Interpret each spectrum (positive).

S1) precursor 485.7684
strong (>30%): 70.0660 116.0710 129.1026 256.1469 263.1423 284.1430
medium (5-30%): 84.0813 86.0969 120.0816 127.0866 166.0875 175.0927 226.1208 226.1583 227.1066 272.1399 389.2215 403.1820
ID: By mass alone: 116.0710 C5H10NO2+, 86.0969 C5H12N+, 84.0813 C5H10N+, 70.0660 C4H8N+. It comes off at 3.4 min.

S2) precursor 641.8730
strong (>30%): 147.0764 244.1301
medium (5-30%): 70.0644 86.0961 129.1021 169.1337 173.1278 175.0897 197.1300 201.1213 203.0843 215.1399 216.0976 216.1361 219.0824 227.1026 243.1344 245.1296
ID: By mass alone: 86.0961 C5H12N+, 70.0644 C4H8N+. It comes off at 3.3 min.

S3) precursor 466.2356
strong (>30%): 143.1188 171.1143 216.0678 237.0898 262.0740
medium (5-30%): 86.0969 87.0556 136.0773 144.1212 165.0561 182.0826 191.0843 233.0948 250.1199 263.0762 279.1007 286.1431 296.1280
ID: By mass alone: 87.0556 C3H7N2O+, 86.0969 C5H12N+. It comes off at 2.7 min.

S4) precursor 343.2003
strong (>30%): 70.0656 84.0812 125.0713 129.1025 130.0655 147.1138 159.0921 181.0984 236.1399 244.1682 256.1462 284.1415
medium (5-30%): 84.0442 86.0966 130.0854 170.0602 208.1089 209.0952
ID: Ranked ion formulas (unconfirmed): C20H27N2O3+ (91% of fragment height). The first would be C20H26N2O3 as [M+H]+. Assuming C20H27N2O3+: fragments: 244.1682 C16H22NO+, 236.1399 C17H18N+, 209.0952 C15H13O+, 208.1089 C15H14N+, 181.0984 C14H13+, 170.0602 C11H8NO+, 159.0921 C10H11N2+, 130.0854 C6H12NO2+, 130.0655 C9H8N+, 125.0713 C6H9N2O+, 86.0966 C5H12N+, 84.0812 C5H10N+, 84.0442 C4H6NO+, 70.0656 C4H8N+. It comes off at 2.9 min.

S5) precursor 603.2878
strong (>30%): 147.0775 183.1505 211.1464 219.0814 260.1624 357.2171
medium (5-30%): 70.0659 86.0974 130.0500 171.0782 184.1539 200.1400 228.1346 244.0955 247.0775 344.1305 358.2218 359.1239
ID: By mass alone: 86.0974 C5H12N+, 70.0659 C4H8N+. It comes off at 2.8 min.

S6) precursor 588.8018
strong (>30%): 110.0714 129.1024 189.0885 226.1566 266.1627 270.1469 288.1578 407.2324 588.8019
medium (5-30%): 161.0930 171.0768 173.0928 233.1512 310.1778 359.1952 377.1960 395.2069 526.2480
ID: Unassigned. It comes off at 2.9 min.

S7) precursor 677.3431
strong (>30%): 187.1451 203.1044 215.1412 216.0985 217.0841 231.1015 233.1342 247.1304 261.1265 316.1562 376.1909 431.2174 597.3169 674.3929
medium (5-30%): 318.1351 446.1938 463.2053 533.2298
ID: Unknown. It comes off at 2.7 min.

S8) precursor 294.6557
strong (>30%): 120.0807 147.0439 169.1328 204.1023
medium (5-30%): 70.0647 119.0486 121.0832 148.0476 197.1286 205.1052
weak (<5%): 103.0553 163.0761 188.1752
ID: By mass alone: 70.0647 C4H8N+. It comes off at 3.3 min.

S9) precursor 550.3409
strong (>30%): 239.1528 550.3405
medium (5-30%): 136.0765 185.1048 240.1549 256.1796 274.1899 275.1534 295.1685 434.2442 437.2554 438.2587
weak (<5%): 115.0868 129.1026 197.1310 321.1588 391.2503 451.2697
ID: By mass alone: 115.0868 C5H11N2O+. Ranked ion formulas (unconfirmed): C28H48N5O4S+ (100% of fragment height). It comes off at 2.7 min.

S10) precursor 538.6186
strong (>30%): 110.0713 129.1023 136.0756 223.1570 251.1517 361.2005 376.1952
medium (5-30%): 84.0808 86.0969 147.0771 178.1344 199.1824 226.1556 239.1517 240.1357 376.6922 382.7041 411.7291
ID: By mass alone: 86.0969 C5H12N+, 84.0808 C5H10N+. It comes off at 2.9 min.

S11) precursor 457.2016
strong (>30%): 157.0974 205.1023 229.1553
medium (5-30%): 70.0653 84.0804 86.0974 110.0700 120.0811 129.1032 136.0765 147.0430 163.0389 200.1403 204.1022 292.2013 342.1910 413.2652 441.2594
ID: By mass alone: 86.0974 C5H12N+, 84.0804 C5H10N+, 70.0653 C4H8N+. It comes off at 3.1 min.

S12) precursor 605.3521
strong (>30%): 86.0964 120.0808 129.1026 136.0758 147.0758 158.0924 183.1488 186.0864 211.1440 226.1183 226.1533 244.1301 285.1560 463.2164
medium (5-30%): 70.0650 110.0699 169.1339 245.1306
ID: By mass alone: 169.1339 C9H17N2O+, 86.0964 C5H12N+, 70.0650 C4H8N+. It comes off at 3.3 min.

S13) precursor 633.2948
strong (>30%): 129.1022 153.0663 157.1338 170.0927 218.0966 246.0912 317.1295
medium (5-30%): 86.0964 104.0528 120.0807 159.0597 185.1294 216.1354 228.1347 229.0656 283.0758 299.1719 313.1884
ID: By mass alone: 157.1338 C8H17N2O+, 86.0964 C5H12N+. It comes off at 3.4 min.

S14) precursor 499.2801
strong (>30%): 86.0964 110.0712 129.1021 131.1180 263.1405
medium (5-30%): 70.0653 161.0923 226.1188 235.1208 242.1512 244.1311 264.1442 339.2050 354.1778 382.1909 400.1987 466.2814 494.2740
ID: By mass alone: 86.0964 C5H12N+, 70.0653 C4H8N+. It comes off at 3.0 min.

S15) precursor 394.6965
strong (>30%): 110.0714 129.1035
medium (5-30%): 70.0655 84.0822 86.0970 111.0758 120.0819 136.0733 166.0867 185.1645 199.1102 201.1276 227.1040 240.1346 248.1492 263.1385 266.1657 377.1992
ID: By mass alone: 86.0970 C5H12N+, 70.0655 C4H8N+. It comes off at 2.8 min.

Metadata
Organism or sample type: Mus musculus
Mass spectrometer: impact
This injection: method: C18 RP-UHPLC, Bruker Maxis Impact, positive mode LC-MS/MS
Repository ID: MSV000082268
